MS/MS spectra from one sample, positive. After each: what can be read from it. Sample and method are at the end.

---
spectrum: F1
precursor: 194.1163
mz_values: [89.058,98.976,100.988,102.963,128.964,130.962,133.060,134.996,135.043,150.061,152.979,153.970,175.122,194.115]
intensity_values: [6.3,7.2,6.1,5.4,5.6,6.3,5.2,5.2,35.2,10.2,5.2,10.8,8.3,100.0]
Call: Best ion formula, uncertain: C11H16NO2+. A better scan would help confirm this. Retention 2.9 min.

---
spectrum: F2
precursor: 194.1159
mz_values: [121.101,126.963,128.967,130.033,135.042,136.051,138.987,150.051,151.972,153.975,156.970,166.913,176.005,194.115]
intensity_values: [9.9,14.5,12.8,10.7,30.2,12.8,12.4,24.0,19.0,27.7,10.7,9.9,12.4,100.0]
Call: Best ion formula, uncertain: C11H16NO2+. A better scan would help confirm this. Retention 2.9 min.

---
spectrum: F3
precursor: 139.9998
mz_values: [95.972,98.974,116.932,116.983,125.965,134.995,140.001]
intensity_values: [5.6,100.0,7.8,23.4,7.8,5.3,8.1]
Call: Likely inorganic or metal-containing ion. Retention 3.0 min.

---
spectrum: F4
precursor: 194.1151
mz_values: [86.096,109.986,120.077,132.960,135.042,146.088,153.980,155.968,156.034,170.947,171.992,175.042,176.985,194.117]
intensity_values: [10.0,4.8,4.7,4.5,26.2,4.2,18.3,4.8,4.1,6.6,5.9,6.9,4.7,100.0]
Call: Small ions: 86.096 C5H12N+. Possible markers: 86.096 (leucine or isoleucine immonium). No formula scored well. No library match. Retention 3.0 min.

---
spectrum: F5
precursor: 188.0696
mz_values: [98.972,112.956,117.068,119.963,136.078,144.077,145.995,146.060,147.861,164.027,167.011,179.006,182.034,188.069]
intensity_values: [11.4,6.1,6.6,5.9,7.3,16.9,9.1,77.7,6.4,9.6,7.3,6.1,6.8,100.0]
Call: The ion is C11H10NO2+. Retention 3.0 min.

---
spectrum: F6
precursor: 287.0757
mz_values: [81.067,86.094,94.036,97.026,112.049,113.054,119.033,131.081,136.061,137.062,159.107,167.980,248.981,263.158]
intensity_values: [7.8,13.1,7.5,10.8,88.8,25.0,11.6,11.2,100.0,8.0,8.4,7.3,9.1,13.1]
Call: Small ions: 112.049 C4H6N3O+, 86.094 C5H12N+. No formula scored well. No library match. Retention 3.0 min.

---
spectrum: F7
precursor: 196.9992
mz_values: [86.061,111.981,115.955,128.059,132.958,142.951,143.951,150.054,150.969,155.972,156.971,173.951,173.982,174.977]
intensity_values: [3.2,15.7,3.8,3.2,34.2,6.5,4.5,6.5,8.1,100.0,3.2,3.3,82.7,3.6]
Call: Likely inorganic or metal-containing ion. Retention 2.8 min.

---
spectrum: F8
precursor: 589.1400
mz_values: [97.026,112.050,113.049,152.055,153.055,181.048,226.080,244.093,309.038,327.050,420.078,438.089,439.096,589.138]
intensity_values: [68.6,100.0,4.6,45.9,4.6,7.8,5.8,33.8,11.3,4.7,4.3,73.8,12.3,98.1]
annotation: ["C3H3N3O+•","C4H6N3O+",null,null,null,null,null,null,null,null,null,null,null,"C19H26N8O12P+ (precursor)"]
Call: [M+H]+ of C19H25N8O12P; a weak lead is Nc1ccn(C2OC(COP(=O)(O)OC3C(CO)OC(n4cnc5c(=O)[nH]c(N)nc54)C3O)C(O)C2O)c(=O)n1 or something close to it. Likely class: Pyrimidine nucleotides. Retention 3.1 min.
Structure candidates for C19H25N8O12P [M+H]+, most likely first: Nc1ccn(C2OC(COP(=O)(O)OC3C(CO)OC(n4cnc5c(=O)[nH]c(N)nc54)C3O)C(O)C2O)c(=O)n1, p=0.16 | Nc1ccn(C2OC(CO)C(OP(=O)(O)OCC3OC(n4cnc5c(=O)[nH]c(N)nc54)C(O)C3O)C2O)c(=O)n1, p=0.06 | N=c1ccn(C2OC(CO)C(O)C2OP(=O)(O)OCC2OC(n3cnc4c(O)nc(=N)[nH]c43)C(O)C2O)c(O)n1, p=0.03 | none of these, p=0.75

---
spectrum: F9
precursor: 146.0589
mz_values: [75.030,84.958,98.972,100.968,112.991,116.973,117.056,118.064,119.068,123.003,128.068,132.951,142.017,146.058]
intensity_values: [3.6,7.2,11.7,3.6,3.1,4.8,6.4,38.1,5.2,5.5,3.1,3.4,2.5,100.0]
annotation: [null,null,null,null,null,null,"C8H7N+•","C8H8N+ loss of CO",null,null,null,null,null,"C9H8NO+ (precursor)"]
Call: The ion is C9H8NO+. A better scan would help confirm this. Retention 2.9 min.

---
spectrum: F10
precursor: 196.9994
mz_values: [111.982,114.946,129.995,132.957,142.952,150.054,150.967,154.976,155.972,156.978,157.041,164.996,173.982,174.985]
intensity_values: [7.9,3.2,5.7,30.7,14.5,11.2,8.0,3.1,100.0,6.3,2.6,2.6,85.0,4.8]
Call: Likely inorganic or metal-containing ion. Retention 2.8 min.

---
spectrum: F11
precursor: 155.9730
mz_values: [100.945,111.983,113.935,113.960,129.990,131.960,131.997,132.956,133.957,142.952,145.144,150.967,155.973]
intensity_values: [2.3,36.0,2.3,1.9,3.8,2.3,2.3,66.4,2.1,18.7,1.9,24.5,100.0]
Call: Likely inorganic or metal-containing ion. Retention 2.9 min.

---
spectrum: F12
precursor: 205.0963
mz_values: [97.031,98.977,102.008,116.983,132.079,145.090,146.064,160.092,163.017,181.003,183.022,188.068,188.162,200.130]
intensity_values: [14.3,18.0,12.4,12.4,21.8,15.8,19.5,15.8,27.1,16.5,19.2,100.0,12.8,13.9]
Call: The ion is C11H13N2O2+. Much of the strong signal is not assigned to this ion. Retention 3.0 min.

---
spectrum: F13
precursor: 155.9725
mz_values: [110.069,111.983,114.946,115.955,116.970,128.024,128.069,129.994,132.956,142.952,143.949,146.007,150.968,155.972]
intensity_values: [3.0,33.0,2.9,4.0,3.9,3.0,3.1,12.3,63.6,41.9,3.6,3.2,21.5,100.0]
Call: Likely inorganic or metal-containing ion. Retention 2.9 min.

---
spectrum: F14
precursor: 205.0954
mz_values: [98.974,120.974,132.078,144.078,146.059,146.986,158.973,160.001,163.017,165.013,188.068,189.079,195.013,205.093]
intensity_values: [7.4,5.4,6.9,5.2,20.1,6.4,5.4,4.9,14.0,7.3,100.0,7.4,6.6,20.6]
annotation: [null,null,null,null,"C9H8NO+ loss of C2H5NO",null,null,null,null,null,"C11H10NO2+ loss of NH3",null,null,"C11H13N2O2+ (precursor)"]
Call: C11H13N2O2+; most likely C11H12N2O2 as [M+H]+. No structure assigned. Retention 3.0 min.
Structure candidates for C11H12N2O2 [M+H]+, most likely first: Tryptophan, NC(Cc1c[nH]c2ccccc12)C(=O)O, p=0.26 | 2-(1H-indol-3-ylmethylamino)acetic acid, O=C(O)CNCc1c[nH]c2ccccc12, p=0.04 | none of these, p=0.70

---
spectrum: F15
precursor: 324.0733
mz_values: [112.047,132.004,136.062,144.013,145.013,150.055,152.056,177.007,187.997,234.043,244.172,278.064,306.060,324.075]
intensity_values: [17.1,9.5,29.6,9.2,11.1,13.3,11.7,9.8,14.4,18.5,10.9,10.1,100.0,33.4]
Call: Neutral losses: H2O to 306.060. Small ions: 145.013 C5H5O5+. No formula scored well. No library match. Retention 3.0 min.

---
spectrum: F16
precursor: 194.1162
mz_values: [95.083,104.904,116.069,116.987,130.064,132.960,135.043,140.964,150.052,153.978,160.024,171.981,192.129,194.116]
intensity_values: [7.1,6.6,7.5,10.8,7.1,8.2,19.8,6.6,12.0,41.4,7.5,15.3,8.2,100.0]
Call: Best ion formula, uncertain: C11H16NO2+. A better scan would help confirm this. Retention 2.9 min.

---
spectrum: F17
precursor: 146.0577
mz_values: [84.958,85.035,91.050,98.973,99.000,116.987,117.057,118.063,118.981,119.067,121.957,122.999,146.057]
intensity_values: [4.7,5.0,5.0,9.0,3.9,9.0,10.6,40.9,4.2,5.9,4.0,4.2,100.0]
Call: Best ion formula, uncertain: C7H9NNaO+. This spectrum alone may not be enough to confirm it. Retention 2.9 min.

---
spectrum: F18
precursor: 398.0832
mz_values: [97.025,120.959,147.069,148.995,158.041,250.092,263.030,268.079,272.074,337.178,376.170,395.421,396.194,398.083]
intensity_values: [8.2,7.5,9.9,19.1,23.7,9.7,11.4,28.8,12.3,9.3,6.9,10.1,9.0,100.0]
annotation: ["C3H6NaO2+",null,null,null,null,null,null,null,null,null,null,null,null,"C12H18N5NaO7P+ (precursor)"]
Call: C12H18N5NaO7P+; most likely C12H18N5O7P as [M+Na]+. No structure assigned. A better scan would help confirm this. Retention 3.0 min.
Structure candidates for C12H18N5O7P [M+Na]+, most likely first: CCOP(=O)(O)OCC1OC(n2cnc3c(N)ncnc32)C(O)C1O, p=0.23 | COP(=O)(OC)OCC1OC(n2cnc3c(N)ncnc32)C(O)C1O, p=0.17 | Nc1ncnc2c1ncn2C1OC(COCCP(=O)(O)O)C(O)C1O, p=0.05 | CCOC1C(O)C(COP(=O)(O)O)OC1n1cnc2c(N)ncnc21, p=0.04 | none of these, p=0.51

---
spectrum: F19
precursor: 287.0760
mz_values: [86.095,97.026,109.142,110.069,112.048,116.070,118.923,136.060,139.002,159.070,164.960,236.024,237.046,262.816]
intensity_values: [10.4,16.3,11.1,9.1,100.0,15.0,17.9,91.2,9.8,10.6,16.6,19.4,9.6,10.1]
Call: Small ions: 116.070 C5H10NO2+, 112.048 C4H6N3O+, 86.095 C5H12N+. No formula scored well. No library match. Retention 3.0 min.

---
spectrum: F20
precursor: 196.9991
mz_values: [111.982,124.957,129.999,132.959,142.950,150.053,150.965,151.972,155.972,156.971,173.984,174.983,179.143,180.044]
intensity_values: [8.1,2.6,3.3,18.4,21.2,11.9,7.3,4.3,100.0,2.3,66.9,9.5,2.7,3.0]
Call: Likely inorganic or metal-containing ion. Retention 2.9 min.

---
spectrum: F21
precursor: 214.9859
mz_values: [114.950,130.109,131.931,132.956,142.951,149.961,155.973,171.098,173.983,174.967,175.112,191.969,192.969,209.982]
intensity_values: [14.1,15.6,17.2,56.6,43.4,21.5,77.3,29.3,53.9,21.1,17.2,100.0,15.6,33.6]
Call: Likely inorganic or metal-containing ion. A better scan would help confirm this. Retention 3.1 min.

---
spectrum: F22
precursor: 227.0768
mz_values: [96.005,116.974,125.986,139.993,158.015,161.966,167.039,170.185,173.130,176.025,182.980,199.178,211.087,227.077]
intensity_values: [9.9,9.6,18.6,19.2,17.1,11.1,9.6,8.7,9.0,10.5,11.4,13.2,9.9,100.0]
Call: The ion is C11H12N2NaO2+. This ion alone may not settle the call. Retention 2.8 min.

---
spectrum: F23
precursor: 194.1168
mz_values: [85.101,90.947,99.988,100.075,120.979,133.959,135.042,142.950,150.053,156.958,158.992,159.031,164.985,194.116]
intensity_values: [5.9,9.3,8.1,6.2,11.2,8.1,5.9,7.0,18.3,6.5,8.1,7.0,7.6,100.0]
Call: Best ion formula, uncertain: C11H16NO2+. Retention 2.9 min.

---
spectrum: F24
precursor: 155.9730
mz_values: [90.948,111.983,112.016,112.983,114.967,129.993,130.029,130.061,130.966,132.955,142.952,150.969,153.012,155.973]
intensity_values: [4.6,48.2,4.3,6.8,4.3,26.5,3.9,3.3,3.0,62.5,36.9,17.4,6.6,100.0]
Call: Likely inorganic or metal-containing ion. Retention 2.9 min.

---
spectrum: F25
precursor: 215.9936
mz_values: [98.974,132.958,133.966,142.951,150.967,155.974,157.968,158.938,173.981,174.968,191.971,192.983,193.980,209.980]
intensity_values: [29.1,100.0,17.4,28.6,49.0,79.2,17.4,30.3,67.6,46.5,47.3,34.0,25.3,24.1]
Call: Likely inorganic or metal-containing ion. A better scan would help confirm this. Retention 3.0 min.

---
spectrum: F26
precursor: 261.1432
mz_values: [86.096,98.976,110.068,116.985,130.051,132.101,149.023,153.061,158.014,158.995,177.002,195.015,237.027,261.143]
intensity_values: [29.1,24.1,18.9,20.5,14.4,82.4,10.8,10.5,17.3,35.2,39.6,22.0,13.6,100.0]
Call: Best ion formula, uncertain: C11H21N2O5+. Retention 3.1 min.

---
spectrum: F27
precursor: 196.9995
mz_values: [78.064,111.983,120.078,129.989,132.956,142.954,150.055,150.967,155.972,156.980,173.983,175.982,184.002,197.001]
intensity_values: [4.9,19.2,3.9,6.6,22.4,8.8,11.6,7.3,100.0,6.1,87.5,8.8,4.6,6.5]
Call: Likely inorganic or metal-containing ion. Retention 2.8 min.

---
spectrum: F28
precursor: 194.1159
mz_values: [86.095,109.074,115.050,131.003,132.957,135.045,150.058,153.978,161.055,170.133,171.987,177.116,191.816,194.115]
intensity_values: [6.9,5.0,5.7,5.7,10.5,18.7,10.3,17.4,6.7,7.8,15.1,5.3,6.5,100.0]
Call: Best ion formula, uncertain: C11H16NO2+. A better scan would help confirm this. Retention 3.0 min.

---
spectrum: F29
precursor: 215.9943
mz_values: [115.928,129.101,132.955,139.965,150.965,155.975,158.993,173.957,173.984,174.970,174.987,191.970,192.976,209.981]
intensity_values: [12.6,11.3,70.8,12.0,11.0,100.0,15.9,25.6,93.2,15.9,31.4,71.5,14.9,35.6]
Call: Likely inorganic or metal-containing ion. Retention 3.0 min.

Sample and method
Source: Mus musculus
Mass spectrometer: Bruker impact HD (Q-TOF)
Preparation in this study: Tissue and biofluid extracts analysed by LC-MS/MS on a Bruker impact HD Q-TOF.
Time: embryonic day 17.5
Dataset: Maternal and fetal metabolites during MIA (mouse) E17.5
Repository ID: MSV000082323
